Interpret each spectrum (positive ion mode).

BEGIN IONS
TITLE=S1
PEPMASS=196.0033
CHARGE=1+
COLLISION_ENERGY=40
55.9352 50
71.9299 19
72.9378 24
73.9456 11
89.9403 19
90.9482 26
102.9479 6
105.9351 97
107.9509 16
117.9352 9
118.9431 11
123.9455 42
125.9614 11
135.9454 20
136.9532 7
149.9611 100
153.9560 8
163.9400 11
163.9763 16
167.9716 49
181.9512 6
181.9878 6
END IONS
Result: Reads as inorganic or metal-containing ion. Confidence 0.80. RT = 2.9 min

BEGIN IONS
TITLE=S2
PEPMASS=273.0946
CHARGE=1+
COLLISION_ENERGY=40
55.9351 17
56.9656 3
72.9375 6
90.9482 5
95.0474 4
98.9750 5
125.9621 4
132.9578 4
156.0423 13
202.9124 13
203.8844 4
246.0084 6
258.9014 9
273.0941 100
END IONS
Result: Reads as inorganic or metal-containing ion. A better scan would help confirm this. Confidence 0.78. RT = 2.8 min

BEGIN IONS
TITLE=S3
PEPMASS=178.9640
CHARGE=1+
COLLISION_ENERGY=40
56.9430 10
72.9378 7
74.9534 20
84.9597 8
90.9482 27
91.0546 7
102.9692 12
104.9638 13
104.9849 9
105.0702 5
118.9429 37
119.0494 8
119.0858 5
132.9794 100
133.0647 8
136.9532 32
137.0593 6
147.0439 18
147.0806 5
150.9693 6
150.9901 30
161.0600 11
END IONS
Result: Reads as inorganic or metal-containing ion. Confidence 0.80. The spectrum may be mixed. RT = 2.9 min

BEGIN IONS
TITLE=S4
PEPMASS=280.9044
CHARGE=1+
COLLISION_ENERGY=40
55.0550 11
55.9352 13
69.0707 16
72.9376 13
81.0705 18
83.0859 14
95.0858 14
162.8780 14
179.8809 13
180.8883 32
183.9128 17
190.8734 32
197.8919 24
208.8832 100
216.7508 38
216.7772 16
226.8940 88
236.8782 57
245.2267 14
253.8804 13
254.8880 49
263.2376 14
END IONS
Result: Reads as inorganic or metal-containing ion. Confidence 0.80. The spectrum may be mixed. RT = 2.8 min

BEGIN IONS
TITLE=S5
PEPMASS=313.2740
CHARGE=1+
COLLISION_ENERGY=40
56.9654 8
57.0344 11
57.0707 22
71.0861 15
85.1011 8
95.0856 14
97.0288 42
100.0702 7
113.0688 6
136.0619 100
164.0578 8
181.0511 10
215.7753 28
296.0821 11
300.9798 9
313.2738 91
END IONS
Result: By mass alone: 97.0288 C5H5O2+, 95.0856 C7H11+, 85.1011 C6H13+, 71.0861 C5H11+, 57.0707 C4H9+, 57.0344 C3H5O+. RT = 2.8 min

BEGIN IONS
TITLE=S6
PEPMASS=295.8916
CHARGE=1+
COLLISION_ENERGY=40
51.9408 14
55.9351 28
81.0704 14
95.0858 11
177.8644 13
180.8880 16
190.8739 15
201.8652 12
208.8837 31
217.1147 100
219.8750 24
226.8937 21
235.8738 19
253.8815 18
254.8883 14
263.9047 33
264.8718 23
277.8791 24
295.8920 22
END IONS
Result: Reads as inorganic or metal-containing ion. Confidence 0.65. The spectrum may be mixed. RT = 2.9 min

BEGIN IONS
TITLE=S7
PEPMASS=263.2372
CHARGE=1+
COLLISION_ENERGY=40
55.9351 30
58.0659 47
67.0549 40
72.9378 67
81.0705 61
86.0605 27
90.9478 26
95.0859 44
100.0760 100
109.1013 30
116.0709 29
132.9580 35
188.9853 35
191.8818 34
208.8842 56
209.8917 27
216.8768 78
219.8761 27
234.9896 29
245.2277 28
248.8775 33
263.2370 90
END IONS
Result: By mass alone: 109.1013 C8H13+, 95.0859 C7H11+, 81.0705 C6H9+, 67.0549 C5H7+, 58.0659 C3H8N+. The spectrum may be mixed. RT = 2.9 min

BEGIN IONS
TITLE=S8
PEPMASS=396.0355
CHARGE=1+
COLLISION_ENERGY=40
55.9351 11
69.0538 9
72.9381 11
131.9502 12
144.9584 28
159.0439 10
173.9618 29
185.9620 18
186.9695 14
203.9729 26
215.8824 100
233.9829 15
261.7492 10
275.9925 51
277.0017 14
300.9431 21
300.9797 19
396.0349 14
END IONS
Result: Reads as inorganic or metal-containing ion. Confidence 0.65. RT = 2.8 min

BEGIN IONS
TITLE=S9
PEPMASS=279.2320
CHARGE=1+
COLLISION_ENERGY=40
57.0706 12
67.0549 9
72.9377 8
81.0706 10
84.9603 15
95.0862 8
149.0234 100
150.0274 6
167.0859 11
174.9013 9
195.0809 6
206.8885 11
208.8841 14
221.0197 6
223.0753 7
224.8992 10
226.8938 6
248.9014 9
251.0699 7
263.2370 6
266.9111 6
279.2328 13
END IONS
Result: Ion formula probably C18H31O2+. Much of the strong signal is not assigned to this ion. The spectrum may be mixed. RT = 2.9 min

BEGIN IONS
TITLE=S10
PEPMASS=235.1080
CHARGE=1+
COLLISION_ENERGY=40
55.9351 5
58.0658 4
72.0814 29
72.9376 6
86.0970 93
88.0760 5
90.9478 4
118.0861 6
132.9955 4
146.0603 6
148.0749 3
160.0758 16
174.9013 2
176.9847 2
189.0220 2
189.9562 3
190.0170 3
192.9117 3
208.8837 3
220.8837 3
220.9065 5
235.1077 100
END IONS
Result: Likely formula C12H14N2O3 ([M+H]+, ion C12H15N2O3+). The spectrum may be mixed. RT = 2.9 min

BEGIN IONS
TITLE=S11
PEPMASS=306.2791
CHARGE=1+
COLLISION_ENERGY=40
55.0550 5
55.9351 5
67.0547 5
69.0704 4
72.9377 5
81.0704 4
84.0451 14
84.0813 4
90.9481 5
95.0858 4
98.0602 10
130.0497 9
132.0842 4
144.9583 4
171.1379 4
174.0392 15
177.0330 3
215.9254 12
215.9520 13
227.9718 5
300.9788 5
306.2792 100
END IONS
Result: Ion formula probably C20H36NO+. RT = 2.8 min

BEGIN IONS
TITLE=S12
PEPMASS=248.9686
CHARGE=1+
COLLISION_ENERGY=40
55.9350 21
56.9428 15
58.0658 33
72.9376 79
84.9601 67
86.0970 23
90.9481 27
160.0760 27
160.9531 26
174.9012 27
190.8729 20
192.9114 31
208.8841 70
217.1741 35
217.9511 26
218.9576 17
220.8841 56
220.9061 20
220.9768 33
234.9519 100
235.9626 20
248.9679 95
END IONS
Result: Reads as inorganic or metal-containing ion. Confidence 0.80. The spectrum may be mixed. RT = 2.9 min

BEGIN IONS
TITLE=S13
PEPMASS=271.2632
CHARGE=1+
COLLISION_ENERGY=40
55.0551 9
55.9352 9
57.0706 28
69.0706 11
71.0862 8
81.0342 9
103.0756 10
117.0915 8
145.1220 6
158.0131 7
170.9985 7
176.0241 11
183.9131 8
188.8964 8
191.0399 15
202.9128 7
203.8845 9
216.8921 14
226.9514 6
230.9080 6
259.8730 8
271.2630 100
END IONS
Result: Ion formula probably C17H35O2+. The spectrum may be mixed. RT = 2.9 min

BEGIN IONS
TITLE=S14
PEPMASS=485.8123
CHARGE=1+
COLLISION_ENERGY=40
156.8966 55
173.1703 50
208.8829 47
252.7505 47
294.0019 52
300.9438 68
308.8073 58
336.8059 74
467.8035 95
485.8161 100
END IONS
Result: Reads as inorganic or metal-containing ion. Confidence 0.65. RT = 2.9 min

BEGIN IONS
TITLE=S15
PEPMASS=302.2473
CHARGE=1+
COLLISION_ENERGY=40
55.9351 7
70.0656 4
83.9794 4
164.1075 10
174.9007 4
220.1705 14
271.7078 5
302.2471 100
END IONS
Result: Likely formula C20H31NO ([M+H]+, ion C20H32NO+). Confidence 0.74. RT = 2.8 min.
Candidates for C20H31NO [M+H]+, with the chance of each: OC(CCN1CCCCC1)(c1ccccc1)C1CCCCC1: 0.23 | not listed: 0.77
Fragment ions: 70.0656 C4H8N+ | 164.1075 C10H14NO+ loss of C10H18 | 220.1705 C14H22NO+ loss of C6H10 | 302.2471 C20H32NO+ precursor

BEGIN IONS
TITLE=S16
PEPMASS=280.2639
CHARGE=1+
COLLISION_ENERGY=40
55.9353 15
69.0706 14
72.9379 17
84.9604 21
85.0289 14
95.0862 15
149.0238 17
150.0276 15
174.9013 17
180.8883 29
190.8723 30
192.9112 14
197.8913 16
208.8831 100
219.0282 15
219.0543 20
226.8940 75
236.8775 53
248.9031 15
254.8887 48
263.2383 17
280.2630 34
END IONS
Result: By mass alone: 95.0862 C7H11+, 69.0706 C5H9+. The spectrum may be mixed. RT = 2.9 min

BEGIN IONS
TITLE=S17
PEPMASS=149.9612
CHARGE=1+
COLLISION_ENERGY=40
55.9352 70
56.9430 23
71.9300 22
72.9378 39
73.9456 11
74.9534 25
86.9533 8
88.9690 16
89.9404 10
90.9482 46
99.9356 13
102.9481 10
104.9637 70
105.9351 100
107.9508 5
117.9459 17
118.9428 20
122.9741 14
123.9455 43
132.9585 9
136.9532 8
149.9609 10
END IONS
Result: Reads as inorganic or metal-containing ion. Confidence 0.80. RT = 2.9 min

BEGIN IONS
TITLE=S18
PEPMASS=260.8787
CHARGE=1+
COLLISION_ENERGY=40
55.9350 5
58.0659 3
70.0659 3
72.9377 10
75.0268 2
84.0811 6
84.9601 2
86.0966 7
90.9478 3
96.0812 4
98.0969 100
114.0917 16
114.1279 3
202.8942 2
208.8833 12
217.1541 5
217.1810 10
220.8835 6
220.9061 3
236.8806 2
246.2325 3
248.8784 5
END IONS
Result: Unassigned. The spectrum may be mixed. RT = 2.9 min

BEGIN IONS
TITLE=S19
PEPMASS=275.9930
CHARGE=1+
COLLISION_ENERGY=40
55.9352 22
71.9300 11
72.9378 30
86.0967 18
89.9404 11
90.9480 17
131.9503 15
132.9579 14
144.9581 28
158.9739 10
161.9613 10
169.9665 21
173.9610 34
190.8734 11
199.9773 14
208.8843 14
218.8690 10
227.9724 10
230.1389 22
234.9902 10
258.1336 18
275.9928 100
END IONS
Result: Reads as inorganic or metal-containing ion. Confidence 0.80. RT = 2.8 min

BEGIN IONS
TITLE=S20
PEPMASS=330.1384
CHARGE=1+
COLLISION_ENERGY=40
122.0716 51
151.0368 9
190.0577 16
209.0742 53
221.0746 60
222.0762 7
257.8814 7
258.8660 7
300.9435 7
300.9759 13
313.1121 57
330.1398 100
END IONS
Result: Tentative formulas, best first: C16H20N5OS+ (59% of fragment height). Mass differences fit NH3 to 313.1121. By mass alone: 122.0716 C6H8N3+. RT = 2.9 min

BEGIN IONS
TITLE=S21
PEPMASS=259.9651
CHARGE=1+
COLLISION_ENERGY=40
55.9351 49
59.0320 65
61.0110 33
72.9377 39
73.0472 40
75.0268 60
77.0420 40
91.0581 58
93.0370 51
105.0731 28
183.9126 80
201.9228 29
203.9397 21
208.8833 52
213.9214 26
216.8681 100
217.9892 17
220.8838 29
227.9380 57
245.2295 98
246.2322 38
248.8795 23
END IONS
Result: Likely iron adduct ion: FeC4H12O7S+. Confidence 0.86. The spectrum may be mixed. RT = 2.9 min

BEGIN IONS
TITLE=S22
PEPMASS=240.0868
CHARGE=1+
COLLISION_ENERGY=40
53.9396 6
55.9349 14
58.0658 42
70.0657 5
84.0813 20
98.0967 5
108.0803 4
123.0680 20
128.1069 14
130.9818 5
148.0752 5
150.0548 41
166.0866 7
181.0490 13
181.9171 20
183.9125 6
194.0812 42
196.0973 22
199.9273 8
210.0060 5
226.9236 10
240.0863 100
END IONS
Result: Ion formula probably C11H14NO5+. Confidence 0.84. RT = 2.9 min.
Fragment ions: 58.0658 C3H8N+ loss of C8H6O5 | 70.0657 C4H8N+ loss of C7H6O5 | 84.0813 C5H10N+ loss of C6H4O5 | 108.0803 C7H10N+ loss of C4H4O5 | 123.0680 C7H9NO+• | 148.0752 C9H10NO+ loss of C2H4O4 | 150.0548 C8H8NO2+ loss of C3H6O3 | 166.0866 C9H12NO2+ loss of C2H2O3 | 194.0812 C10H12NO3+ loss of CH2O2 | 196.0973 C10H14NO3+ loss of CO2 | 240.0863 C11H14NO5+ precursor

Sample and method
Sample origin: Triticum aestivum
MS platform: Thermo Q Exactive HF-X Orbitrap
Run details: method: positive polarity, C18; extract: 80% methanol; strain: Zhengmai 7698; material: grain; cultivar: ZM7698; chromatography: Reversed phase; Thermo Hypersil GOLD C18 (100 x 2.1mm, 1.9um)
Project: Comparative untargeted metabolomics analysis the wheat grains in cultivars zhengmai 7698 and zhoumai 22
